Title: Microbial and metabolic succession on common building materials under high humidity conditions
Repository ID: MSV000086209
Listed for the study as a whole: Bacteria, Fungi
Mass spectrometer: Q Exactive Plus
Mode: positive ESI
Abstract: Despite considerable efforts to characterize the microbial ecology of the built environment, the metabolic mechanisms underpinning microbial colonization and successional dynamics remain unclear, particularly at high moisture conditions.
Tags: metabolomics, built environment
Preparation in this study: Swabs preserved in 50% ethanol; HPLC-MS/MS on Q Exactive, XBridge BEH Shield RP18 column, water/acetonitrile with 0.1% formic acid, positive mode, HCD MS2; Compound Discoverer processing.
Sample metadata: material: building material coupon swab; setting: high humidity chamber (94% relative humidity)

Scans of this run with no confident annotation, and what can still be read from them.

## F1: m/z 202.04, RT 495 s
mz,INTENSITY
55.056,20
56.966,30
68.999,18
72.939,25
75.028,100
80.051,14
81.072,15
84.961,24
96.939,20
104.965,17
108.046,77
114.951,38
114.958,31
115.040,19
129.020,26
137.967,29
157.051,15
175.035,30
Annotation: Reads as inorganic or metal-containing ion. This scan alone may not settle the call. (p = 0.78)

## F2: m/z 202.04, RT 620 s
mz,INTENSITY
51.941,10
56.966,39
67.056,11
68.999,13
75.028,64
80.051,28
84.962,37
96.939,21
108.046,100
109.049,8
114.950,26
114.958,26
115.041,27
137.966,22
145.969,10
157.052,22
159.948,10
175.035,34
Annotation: No confident formula. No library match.

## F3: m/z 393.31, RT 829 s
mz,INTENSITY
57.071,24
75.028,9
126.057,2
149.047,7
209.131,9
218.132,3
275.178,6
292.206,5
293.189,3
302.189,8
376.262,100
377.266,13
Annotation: Reads as siloxane background ion. This scan alone may not settle the call. (p = 0.93)

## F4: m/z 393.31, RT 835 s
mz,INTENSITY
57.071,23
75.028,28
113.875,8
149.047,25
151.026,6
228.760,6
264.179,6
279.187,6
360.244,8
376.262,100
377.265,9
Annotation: Reads as siloxane background ion. This scan alone may not settle the call. (p = 0.93)

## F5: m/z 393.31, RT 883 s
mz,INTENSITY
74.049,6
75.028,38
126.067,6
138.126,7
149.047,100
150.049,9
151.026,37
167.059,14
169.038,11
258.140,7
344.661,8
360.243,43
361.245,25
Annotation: Reads as siloxane background ion. (p = 0.95)

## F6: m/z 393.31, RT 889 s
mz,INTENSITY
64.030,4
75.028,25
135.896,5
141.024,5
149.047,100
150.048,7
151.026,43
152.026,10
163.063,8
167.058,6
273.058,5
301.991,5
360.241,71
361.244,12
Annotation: Reads as siloxane background ion. (p = 0.95)

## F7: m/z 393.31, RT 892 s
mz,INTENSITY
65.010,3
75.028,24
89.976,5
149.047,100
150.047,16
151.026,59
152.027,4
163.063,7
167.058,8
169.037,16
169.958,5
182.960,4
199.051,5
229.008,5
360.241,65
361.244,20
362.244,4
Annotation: Reads as siloxane background ion. (p = 0.95)

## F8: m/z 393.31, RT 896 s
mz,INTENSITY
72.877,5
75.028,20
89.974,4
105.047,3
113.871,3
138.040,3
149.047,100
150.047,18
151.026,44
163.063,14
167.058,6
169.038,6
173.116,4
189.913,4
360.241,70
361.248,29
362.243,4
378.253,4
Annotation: Reads as siloxane background ion. (p = 0.95)

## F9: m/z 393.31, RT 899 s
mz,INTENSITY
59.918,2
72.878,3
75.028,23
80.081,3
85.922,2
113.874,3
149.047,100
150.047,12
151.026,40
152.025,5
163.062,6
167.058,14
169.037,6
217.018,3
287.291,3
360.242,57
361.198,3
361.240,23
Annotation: Reads as siloxane background ion. (p = 0.95)
